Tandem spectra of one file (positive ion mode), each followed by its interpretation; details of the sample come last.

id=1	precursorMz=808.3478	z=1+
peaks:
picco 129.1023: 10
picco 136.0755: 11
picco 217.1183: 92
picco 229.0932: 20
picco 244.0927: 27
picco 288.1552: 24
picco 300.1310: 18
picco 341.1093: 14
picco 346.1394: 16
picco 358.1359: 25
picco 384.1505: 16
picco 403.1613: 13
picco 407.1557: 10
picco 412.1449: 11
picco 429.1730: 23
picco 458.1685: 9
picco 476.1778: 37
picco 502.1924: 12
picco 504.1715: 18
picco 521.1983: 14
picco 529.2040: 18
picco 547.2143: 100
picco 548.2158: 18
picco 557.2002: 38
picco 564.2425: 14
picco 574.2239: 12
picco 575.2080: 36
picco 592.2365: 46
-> Unknown. Elutes at 93 s.

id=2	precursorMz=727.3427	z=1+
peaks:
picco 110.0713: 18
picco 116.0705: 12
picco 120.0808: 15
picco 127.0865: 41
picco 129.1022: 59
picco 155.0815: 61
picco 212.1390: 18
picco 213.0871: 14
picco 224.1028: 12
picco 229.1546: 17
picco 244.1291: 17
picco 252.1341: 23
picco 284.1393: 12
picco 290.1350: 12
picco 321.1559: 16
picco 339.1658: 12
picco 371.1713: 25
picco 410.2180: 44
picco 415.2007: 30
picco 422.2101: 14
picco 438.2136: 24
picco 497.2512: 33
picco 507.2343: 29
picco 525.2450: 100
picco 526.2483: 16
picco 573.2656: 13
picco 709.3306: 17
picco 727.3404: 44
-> Mass differences fit H2O to 709.3306. Small ions: 120.0808 C8H10N+, 116.0705 C5H10NO2+, 110.0713 C5H8N3+. Commonly read as 120.0808 (phenylalanine immonium), 110.0713 (histidine immonium), though other structures fit. Elutes at 158 s.

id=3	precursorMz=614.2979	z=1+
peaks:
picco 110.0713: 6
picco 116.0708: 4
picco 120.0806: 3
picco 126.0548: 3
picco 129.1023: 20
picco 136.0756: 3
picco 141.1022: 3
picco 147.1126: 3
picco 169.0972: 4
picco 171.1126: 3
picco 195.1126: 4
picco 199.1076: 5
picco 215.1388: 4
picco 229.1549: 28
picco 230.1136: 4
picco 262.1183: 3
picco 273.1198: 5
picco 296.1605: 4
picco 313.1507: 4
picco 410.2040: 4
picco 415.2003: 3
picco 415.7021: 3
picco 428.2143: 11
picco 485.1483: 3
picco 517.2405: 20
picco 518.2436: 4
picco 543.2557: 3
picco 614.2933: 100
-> Small ions: 147.1126 C6H15N2O2+, 120.0806 C8H10N+, 116.0708 C5H10NO2+. Elutes at 145 s.

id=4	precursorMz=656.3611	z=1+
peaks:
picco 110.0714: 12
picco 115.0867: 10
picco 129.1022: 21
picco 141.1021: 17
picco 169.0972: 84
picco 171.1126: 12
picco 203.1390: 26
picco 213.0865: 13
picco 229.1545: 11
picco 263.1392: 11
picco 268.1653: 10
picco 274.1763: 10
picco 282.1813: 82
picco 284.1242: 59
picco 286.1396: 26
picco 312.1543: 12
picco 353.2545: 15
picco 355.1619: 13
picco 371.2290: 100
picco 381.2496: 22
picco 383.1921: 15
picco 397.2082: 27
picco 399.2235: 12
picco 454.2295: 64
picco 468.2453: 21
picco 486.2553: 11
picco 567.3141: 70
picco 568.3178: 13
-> Ion formula probably C29H50N7O10+. Elutes at 132 s.
Annotated peaks: 110.0714 C5H8N3+; 115.0867 C5H11N2O+; 141.1021 C7H13N2O+; 169.0972 C8H13N2O2+; 171.1126 C8H15N2O2+; 203.1390 C9H19N2O3+; 213.0865 C9H13N2O4+; 229.1545 C11H21N2O3+; 263.1392 C14H19N2O3+; 268.1653 C13H22N3O3+; 282.1813 C14H24N3O3+; 355.1619 C15H23N4O6+; 454.2295 C20H32N5O7+; 468.2453 C21H34N5O7+; 486.2553 C21H36N5O8+; 567.3141 C26H43N6O8+ loss of C3H7NO2

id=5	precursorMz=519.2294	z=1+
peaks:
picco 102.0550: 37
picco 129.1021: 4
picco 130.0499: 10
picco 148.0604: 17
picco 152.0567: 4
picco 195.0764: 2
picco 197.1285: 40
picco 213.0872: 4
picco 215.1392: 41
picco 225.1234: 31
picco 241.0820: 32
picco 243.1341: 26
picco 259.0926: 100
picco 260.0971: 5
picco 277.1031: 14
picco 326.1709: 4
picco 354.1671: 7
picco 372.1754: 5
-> Ion C21H35N4O11+, likely [M+H]+ of C21H34N4O11; structure open. This scan alone may not settle the call. Elutes at 42 s.
Annotated peaks: 102.0550 C4H8NO2+; 130.0499 C5H8NO3+; 148.0604 C5H10NO4+; 197.1285 C10H17N2O2+; 213.0872 C9H13N2O4+; 215.1392 C10H19N2O3+; 225.1234 C11H17N2O3+; 241.0820 C10H13N2O5+; 243.1341 C11H19N2O4+; 259.0926 C10H15N2O6+; 277.1031 C10H17N2O7+; 354.1671 C16H24N3O6+; 372.1754 C16H26N3O7+
Ranked candidates for C21H34N4O11 [M+H]+: CC(C)CC(NC(=O)C(N)CCC(=O)O)C(=O)NC(CCC(=O)O)C(=O)NC(CCC(=O)O)C(=O)O (in silico) 0.12; none of these 0.88

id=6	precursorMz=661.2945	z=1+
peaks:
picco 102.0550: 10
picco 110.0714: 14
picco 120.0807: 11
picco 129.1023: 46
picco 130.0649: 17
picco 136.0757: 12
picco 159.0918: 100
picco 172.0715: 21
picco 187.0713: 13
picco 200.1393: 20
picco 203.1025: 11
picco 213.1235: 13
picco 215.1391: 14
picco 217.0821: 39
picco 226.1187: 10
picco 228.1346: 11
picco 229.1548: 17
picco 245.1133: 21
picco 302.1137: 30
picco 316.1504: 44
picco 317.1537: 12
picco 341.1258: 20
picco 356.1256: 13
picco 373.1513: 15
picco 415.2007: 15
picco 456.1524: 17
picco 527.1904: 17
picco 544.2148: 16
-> Small ions: 172.0715 C6H10N3O3+, 159.0918 C10H11N2+, 136.0757 C8H10NO+, 130.0649 C9H8N+, 120.0807 C8H10N+, 102.0550 C4H8NO2+. Commonly read as 159.0918 (tryptophan immonium), 130.0649 (indole methylene), though other structures fit. Elutes at 162 s.

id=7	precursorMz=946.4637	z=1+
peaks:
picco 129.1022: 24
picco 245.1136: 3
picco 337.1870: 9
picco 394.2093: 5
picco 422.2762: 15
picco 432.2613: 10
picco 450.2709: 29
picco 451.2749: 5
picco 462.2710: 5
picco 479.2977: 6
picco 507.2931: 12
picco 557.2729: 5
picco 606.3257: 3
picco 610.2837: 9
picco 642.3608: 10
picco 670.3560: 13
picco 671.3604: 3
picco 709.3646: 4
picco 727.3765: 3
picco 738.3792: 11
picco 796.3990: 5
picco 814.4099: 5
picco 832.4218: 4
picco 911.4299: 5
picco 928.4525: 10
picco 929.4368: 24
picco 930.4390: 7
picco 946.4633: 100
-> Mass differences fit NH3 to 929.4368, H2O to 928.4525, H2O + NH3 to 911.4299. Elutes at 143 s.

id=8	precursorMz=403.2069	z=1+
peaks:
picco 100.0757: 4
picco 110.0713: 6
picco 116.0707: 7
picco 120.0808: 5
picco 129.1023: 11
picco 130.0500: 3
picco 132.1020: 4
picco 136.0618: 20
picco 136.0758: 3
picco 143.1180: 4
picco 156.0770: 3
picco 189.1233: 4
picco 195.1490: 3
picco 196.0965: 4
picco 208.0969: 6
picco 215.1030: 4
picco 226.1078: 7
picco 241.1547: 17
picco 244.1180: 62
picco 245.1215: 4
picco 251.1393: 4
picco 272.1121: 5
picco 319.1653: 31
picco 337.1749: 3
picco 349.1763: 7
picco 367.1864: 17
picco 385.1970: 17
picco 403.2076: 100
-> Ion C18H31N2O8+, likely [M+H]+ of C18H30N2O8; structure open. Elutes at 116 s.
Annotated peaks: 100.0757 C5H10NO+; 116.0707 C5H10NO2+; 120.0808 C8H10N+; 130.0500 C5H8NO3+; 132.1020 C6H14NO2+; 136.0758 C8H10NO+; 143.1180 C7H15N2O+; 189.1233 C8H17N2O3+; 195.1490 C11H19N2O+; 196.0965 C10H14NO3+; 208.0969 C11H14NO3+; 215.1030 C9H15N2O4+; 226.1078 C11H16NO4+; 241.1547 C12H21N2O3+; 244.1180 C11H18NO5+; 251.1393 C13H19N2O3+; 272.1121 C12H18NO6+; 319.1653 C17H23N2O4+ loss of CH8O4; 337.1749 C17H25N2O5+ loss of CH6O3; 349.1763 C18H25N2O5+ loss of 3 H2O; 367.1864 C18H27N2O6+ loss of 2 H2O; 385.1970 C18H29N2O7+ loss of H2O; 403.2076 C18H31N2O8+ (precursor)

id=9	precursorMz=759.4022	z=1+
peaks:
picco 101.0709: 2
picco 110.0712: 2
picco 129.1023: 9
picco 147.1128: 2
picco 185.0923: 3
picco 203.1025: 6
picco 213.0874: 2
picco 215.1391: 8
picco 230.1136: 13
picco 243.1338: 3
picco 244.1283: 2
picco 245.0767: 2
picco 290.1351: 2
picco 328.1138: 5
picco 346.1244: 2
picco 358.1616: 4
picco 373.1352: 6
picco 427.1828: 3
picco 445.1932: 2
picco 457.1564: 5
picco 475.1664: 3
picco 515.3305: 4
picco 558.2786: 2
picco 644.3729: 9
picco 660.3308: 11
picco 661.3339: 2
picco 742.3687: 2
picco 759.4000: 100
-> Small ions: 147.1128 C6H15N2O2+, 110.0712 C5H8N3+, 101.0709 C4H9N2O+. Elutes at 131 s.

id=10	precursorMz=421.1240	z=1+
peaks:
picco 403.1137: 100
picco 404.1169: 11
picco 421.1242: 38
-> Mass differences fit H2O to 403.1137. Candidate ion formulas, none certain: C19H20F2N4O3P+, score 0.15. Elutes at 103 s.

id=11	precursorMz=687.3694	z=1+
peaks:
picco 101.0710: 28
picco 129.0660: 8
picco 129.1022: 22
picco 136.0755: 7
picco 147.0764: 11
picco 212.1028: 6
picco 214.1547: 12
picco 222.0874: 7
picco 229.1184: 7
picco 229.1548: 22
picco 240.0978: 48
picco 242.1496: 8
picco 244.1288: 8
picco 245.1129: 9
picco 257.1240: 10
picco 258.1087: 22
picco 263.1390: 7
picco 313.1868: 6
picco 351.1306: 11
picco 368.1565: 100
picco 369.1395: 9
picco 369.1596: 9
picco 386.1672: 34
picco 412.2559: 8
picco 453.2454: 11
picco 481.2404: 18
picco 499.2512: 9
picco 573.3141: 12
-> Small ions: 147.0764 C5H11N2O3+, 129.0660 C5H9N2O2+, 101.0710 C4H9N2O+. Elutes at 136 s.

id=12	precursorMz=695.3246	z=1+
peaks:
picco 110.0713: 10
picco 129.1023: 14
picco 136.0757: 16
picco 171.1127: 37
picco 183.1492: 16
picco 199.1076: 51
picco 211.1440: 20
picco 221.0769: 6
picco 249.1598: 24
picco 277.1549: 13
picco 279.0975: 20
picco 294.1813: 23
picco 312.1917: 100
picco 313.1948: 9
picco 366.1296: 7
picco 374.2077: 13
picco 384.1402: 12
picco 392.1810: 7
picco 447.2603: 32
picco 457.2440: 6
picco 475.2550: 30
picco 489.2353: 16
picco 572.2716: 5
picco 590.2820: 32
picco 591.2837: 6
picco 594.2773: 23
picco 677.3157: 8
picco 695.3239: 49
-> Small ions: 110.0713 C5H8N3+. Candidate ion formulas, none certain: C30H51N2O16+, score 0.14. Elutes at 126 s.

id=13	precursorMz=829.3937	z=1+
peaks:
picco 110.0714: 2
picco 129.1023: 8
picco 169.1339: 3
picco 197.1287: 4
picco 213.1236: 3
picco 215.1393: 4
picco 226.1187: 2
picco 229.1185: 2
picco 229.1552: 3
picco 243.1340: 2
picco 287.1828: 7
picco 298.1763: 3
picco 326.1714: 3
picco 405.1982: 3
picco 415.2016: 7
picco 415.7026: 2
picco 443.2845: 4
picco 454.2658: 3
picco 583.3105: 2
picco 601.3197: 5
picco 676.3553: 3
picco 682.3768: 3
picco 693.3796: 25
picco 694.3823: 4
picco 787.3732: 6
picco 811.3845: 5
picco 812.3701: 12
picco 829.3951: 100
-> Mass differences fit NH3 to 812.3701, H2O to 811.3845. Small ions: 169.1339 C9H17N2O+. Elutes at 151 s.

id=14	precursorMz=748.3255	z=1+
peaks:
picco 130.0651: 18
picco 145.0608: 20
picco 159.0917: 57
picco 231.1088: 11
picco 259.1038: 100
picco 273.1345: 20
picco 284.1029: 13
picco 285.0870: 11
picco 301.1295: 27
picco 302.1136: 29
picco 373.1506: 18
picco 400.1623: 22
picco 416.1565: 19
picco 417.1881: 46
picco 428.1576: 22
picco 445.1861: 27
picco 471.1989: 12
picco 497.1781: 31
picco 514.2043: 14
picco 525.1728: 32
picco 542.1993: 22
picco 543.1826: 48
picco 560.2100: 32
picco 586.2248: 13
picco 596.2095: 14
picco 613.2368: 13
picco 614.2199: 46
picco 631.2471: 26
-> Small ions: 159.0917 C10H11N2+, 145.0608 C5H9N2O3+, 130.0651 C9H8N+. Commonly read as 159.0917 (tryptophan immonium), 130.0651 (indole methylene), though other structures fit. Elutes at 159 s.

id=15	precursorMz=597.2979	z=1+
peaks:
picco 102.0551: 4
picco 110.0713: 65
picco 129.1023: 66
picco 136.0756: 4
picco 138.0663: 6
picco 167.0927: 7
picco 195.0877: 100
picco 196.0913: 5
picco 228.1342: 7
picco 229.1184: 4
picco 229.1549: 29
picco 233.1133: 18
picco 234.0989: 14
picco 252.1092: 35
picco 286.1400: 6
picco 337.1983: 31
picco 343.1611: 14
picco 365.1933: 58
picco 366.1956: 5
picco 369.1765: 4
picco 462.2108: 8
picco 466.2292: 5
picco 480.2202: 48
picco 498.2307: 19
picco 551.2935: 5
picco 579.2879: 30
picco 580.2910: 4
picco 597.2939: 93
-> Mass differences fit H2O to 579.2879. Candidate ion formulas, none certain: C24H45N4O13+, score 0.16. Elutes at 111 s.

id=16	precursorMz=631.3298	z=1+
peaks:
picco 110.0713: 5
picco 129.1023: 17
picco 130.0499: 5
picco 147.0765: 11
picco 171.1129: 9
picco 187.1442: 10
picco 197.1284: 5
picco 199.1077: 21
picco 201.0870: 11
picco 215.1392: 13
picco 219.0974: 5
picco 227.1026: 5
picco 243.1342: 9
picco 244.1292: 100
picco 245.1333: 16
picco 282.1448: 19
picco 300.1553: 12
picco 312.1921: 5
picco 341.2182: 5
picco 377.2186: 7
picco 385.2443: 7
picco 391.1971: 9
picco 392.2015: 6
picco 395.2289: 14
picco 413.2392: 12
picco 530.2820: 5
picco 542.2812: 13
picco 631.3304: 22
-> Ion C27H47N6O11+, likely [M+H]+ of C27H46N6O11; structure open. Elutes at 128 s.
Annotated peaks: 110.0713 C5H8N3+; 130.0499 C5H8NO3+; 147.0765 C5H11N2O3+; 171.1129 C8H15N2O2+; 187.1442 C9H19N2O2+; 197.1284 C10H17N2O2+; 199.1077 C9H15N2O3+; 201.0870 C8H13N2O4+; 215.1392 C10H19N2O3+; 219.0974 C8H15N2O5+; 227.1026 C10H15N2O4+; 244.1292 C10H18N3O4+; 282.1448 C13H20N3O4+; 300.1553 C13H22N3O5+; 312.1921 C15H26N3O4+; 530.2820 C23H40N5O9+; 542.2812 C24H40N5O9+ loss of C3H7NO2; 631.3304 C27H47N6O11+ (precursor)

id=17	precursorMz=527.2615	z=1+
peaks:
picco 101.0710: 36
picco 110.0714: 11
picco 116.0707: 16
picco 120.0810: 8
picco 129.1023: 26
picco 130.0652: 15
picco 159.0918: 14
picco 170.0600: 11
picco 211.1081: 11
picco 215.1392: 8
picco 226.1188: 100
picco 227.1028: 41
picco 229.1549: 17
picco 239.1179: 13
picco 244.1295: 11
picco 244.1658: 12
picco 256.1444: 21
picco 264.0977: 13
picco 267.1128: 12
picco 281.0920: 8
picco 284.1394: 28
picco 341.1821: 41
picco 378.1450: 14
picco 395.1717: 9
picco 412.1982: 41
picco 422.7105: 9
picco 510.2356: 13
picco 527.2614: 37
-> Ion C26H35N6O6+, likely [M+H]+ of C26H34N6O6; structure open. Elutes at 158 s.
Annotated peaks: 101.0710 C4H9N2O+; 110.0714 C5H8N3+; 116.0707 C5H10NO2+; 120.0810 C8H10N+; 130.0652 C9H8N+; 159.0918 C10H11N2+; 170.0600 C11H8NO+; 211.1081 C10H15N2O3+; 215.1392 C10H19N2O3+; 226.1188 C10H16N3O3+; 229.1549 C11H21N2O3+; 239.1179 C15H15N2O+; 244.1295 C10H18N3O4+; 244.1658 C11H22N3O3+; 256.1444 C15H18N3O+; 264.0977 C12H14N3O4+; 267.1128 C16H15N2O2+; 281.0920 C16H13N2O3+; 284.1394 C16H18N3O2+; 341.1821 C15H25N4O5+; 378.1450 C21H20N3O4+; 395.1717 C21H23N4O4+; 412.1982 C21H26N5O4+; 510.2356 C26H32N5O6+ loss of NH3; 527.2614 C26H35N6O6+ (precursor)

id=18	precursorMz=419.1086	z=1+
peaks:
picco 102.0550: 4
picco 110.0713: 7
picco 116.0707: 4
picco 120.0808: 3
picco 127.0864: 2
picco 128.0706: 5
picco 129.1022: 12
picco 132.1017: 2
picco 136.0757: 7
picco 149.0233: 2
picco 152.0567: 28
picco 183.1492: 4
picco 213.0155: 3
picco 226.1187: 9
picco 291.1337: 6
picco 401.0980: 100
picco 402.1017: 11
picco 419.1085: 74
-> Mass differences fit H2O to 401.0980. Small ions: 136.0757 C8H10NO+. Elutes at 112 s.

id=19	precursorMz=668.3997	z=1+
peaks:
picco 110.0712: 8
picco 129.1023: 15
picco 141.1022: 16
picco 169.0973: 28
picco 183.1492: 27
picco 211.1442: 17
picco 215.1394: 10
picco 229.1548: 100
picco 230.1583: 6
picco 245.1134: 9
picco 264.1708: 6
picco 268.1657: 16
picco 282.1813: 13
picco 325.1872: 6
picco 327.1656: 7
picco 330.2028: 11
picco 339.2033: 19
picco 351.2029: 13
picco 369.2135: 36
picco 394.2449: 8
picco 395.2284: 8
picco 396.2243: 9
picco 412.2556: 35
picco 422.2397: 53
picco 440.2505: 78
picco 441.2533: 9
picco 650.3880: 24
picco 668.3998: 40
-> Ion formula probably C31H54N7O9+. This scan alone may not settle the call. Elutes at 164 s.
Annotated peaks: 110.0712 C5H8N3+; 141.1022 C7H13N2O+; 169.0973 C8H13N2O2+; 183.1492 C10H19N2O+; 211.1442 C11H19N2O2+; 215.1394 C10H19N2O3+; 229.1548 C11H21N2O3+; 264.1708 C14H22N3O2+; 268.1657 C13H22N3O3+; 282.1813 C14H24N3O3+; 440.2505 C20H34N5O6+; 650.3880 C31H52N7O8+ loss of H2O; 668.3998 C31H54N7O9+ (precursor)
Ranked candidates for C31H53N7O9 [M+H]+: CCC(C)C(N)C(=O)N1CCCC1C(=O)N1CCCC1C(=O)NC(CC(C)C)C(=O)NC(C(=O)NC(CCC(N)=O)C(=O)O)C(C)O 0.15; none of these 0.85

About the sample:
Source: Streptomyces sp.
Instrument: Q Exactive
Preparation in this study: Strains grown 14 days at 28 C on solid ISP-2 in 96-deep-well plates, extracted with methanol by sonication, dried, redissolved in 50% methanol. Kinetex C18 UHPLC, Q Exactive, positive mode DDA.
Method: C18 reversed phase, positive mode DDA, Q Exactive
Material: culture extract
Extract: methanol
Medium: ISP-2 agar
Time: 14 days
Title: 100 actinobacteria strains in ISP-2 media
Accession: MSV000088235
